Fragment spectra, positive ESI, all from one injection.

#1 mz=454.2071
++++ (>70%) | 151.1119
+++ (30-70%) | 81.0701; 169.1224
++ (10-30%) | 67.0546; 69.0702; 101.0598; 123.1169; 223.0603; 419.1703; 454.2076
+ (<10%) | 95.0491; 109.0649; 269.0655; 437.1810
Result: Ion C22H32NO9+, likely [M+NH4]+ of C22H28O9; structure open. RT = 3.2 min.
Annotated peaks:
67.0546 C5H7+
69.0702 C5H9+
81.0701 C6H9+
95.0491 C6H7O+
101.0598 C5H9O2+
109.0649 C7H9O+
123.1169 C9H15+
151.1119 C10H15O+
169.1224 C10H17O2+
223.0603 C11H11O5+
269.0655 C12H13O7+
419.1703 C22H27O8+
437.1810 C22H29O9+
454.2076 precursor

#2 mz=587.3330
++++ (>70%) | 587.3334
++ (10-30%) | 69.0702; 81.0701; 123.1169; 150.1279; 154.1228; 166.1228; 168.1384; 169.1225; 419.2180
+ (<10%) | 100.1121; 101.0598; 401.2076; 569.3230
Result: Best ion formula, uncertain: C32H47N2O8+. RT = 3.5 min.
Annotated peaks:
69.0702 C5H9+
81.0701 C6H9+
100.1121 C6H14N+
101.0598 C5H9O2+
123.1169 C9H15+
150.1279 C10H16N+
154.1228 C9H16NO+
166.1228 C10H16NO+
169.1225 C10H17O2+
401.2076 C22H29N2O5+
419.2180 C22H31N2O6+
569.3230 C32H45N2O7+
587.3334 precursor

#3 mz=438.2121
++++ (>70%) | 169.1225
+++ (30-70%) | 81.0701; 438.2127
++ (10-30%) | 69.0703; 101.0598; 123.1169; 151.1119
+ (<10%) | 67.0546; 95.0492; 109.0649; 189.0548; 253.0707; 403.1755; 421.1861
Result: Ion C22H32NO8+, likely [M+NH4]+ of C22H28O8; structure open. RT = 2.7 min.
Annotated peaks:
67.0546 C5H7+
69.0703 C5H9+
81.0701 C6H9+
101.0598 C5H9O2+
123.1169 C9H15+
151.1119 C10H15O+
169.1225 C10H17O2+
253.0707 C12H13O6+
403.1755 C22H27O7+
421.1861 C22H29O8+
438.2127 precursor

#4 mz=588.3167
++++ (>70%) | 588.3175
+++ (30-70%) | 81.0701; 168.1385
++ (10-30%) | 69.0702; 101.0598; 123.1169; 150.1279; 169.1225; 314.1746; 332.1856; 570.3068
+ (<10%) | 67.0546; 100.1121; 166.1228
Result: Best ion formula, uncertain: C32H46NO9+. RT = 3.8 min.
Annotated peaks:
67.0546 C5H7+
69.0702 C5H9+
81.0701 C6H9+
100.1121 C6H14N+
101.0598 C5H9O2+
123.1169 C9H15+
150.1279 C10H16N+
166.1228 C10H16NO+
169.1225 C10H17O2+
314.1746 C19H24NO3+
332.1856 C19H26NO4+
570.3068 C32H44NO8+
588.3175 precursor

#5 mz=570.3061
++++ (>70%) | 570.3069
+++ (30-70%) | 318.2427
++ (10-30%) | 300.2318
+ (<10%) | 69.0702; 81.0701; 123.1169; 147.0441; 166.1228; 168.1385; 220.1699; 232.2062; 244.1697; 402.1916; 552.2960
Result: Best ion formula, uncertain: C32H44NO8+. RT = 3.7 min.
Annotated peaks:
69.0702 C5H9+
81.0701 C6H9+
123.1169 C9H15+
147.0441 C9H7O2+
166.1228 C10H16NO+
220.1699 C14H22NO+
232.2062 C16H26N+
244.1697 C16H22NO+
300.2318 C20H30NO+
318.2427 C20H32NO2+
402.1916 C22H28NO6+
552.2960 C32H42NO7+
570.3069 precursor

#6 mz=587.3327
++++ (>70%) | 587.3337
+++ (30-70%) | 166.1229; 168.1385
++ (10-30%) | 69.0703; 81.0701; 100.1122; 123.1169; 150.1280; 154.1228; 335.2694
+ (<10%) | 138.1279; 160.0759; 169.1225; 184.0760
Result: Best ion formula, uncertain: C32H47N2O8+. RT = 3.5 min.
Annotated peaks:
69.0703 C5H9+
81.0701 C6H9+
100.1122 C6H14N+
123.1169 C9H15+
138.1279 C9H16N+
150.1280 C10H16N+
154.1228 C9H16NO+
160.0759 C10H10NO+
166.1229 C10H16NO+
169.1225 C10H17O2+
184.0760 C12H10NO+
335.2694 C20H35N2O2+
587.3337 precursor

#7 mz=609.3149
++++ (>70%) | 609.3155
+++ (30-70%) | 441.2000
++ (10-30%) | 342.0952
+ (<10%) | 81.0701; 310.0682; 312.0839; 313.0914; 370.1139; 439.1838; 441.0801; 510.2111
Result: Best ion formula, uncertain: C32H46N2NaO8+. This ion alone may not settle the call. RT = 3.5 min.
Annotated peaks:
81.0701 C6H9+
312.0839 C15H15NNaO5+
313.0914 C14H17O8+
342.0952 C16H17NNaO6+
510.2111 C26H33NNaO8+
609.3155 precursor

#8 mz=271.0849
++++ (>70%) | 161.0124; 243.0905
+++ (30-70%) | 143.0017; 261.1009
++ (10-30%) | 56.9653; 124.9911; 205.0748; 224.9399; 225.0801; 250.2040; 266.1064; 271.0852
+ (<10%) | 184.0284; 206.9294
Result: Reads as metal adduct ion. RT = 3.1 min

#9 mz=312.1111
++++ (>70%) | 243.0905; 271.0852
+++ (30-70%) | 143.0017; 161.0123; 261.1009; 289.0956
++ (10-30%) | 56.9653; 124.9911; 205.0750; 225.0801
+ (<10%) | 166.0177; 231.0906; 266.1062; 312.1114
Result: Reads as metal adduct ion. RT = 3.0 min

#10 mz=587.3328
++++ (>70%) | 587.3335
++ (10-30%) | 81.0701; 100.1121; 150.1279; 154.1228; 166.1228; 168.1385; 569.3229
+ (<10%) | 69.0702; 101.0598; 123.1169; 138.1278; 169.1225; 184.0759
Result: Best ion formula, uncertain: C32H47N2O8+. RT = 3.6 min.
Annotated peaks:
69.0702 C5H9+
81.0701 C6H9+
100.1121 C6H14N+
101.0598 C5H9O2+
123.1169 C9H15+
138.1278 C9H16N+
150.1279 C10H16N+
154.1228 C9H16NO+
166.1228 C10H16NO+
169.1225 C10H17O2+
184.0759 C12H10NO+
569.3229 C32H45N2O7+
587.3335 precursor

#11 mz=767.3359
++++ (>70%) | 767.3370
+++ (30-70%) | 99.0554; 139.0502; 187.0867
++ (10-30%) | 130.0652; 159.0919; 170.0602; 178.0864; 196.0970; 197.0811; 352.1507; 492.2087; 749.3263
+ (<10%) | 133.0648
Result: Best ion formula, uncertain: C36H47N8O11+. RT = 2.5 min.
Annotated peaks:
99.0554 C4H7N2O+
130.0652 C9H8N+
133.0648 C9H9O+
139.0502 C6H7N2O2+
159.0919 C10H11N2+
170.0602 C11H8NO+
178.0864 C10H12NO2+
187.0867 C11H11N2O+
196.0970 C10H14NO3+
197.0811 C10H13O4+
492.2087 C22H30N5O8+
749.3263 C36H45N8O10+
767.3370 precursor

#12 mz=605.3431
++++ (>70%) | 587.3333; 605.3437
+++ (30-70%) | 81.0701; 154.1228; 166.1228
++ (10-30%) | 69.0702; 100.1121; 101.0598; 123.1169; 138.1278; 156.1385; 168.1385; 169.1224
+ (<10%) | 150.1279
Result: Best ion formula, uncertain: C32H49N2O9+. RT = 3.6 min.
Annotated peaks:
69.0702 C5H9+
81.0701 C6H9+
100.1121 C6H14N+
101.0598 C5H9O2+
123.1169 C9H15+
138.1278 C9H16N+
150.1279 C10H16N+
154.1228 C9H16NO+
156.1385 C9H18NO+
166.1228 C10H16NO+
169.1224 C10H17O2+
587.3333 C32H47N2O8+
605.3437 precursor

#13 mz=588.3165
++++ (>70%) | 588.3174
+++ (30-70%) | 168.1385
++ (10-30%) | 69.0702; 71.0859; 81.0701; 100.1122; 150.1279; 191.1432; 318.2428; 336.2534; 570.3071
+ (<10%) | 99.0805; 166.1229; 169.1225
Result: Ion C32H46NO9+, likely [M+H]+ of C32H45NO9; structure open. RT = 3.9 min.
Possible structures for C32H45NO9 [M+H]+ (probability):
alpha-Lipomycin, CC(C=CC=CC=CC=CC(O)=C1C(=O)C(CCC(=O)O)N(C)C1=O)=CC(C)C(OC1CC(O)C(O)C(C)O1)C(C)C: 38%
CCC1OC2(CCC1(C)O)CC1CC(CC=C(C)C(O)C(C)C=CC=C3COC4C(=NO)C(C)=CC(C(=O)O1)C34O)O2: 7%
CCC1OC2(CCC1CO)CC1CC(CC=C(C)C(O)C(C)C=CC=C3COC4C(=NO)C(C)=CC(C(=O)O1)C34O)O2: 6%
not listed: 49%
Annotated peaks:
69.0702 C5H9+
71.0859 C5H11+
81.0701 C6H9+
99.0805 C6H11O+
100.1122 C6H14N+
150.1279 C10H16N+
166.1229 C10H16NO+
169.1225 C10H17O2+
191.1432 C13H19O+
318.2428 C20H32NO2+
336.2534 C20H34NO3+
570.3071 C32H44NO8+
588.3174 precursor

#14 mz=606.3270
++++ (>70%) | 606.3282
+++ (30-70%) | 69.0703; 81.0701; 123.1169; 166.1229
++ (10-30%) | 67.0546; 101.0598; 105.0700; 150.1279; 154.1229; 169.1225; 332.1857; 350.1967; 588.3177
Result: Best ion formula, uncertain: C32H48NO10+. RT = 3.7 min.
Annotated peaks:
67.0546 C5H7+
69.0703 C5H9+
81.0701 C6H9+
101.0598 C5H9O2+
105.0700 C8H9+
123.1169 C9H15+
150.1279 C10H16N+
154.1229 C9H16NO+
166.1229 C10H16NO+
169.1225 C10H17O2+
332.1857 C19H26NO4+
350.1967 C19H28NO5+
588.3177 C32H46NO9+
606.3282 precursor

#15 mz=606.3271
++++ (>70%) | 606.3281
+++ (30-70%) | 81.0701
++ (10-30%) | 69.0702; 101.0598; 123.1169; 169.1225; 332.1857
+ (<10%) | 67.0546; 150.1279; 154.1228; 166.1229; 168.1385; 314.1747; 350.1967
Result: Best ion formula, uncertain: C32H48NO10+. RT = 3.4 min.
Annotated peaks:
67.0546 C5H7+
69.0702 C5H9+
81.0701 C6H9+
101.0598 C5H9O2+
123.1169 C9H15+
150.1279 C10H16N+
154.1228 C9H16NO+
166.1229 C10H16NO+
169.1225 C10H17O2+
314.1747 C19H24NO3+
332.1857 C19H26NO4+
350.1967 C19H28NO5+
606.3281 precursor

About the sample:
Species: Methylobacter tundripaludum
Mass spectrometer: Q-Exactive
Preparation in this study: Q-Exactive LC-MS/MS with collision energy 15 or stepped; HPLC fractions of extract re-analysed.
Study: Methylobacter Natural Product Discovery
Repository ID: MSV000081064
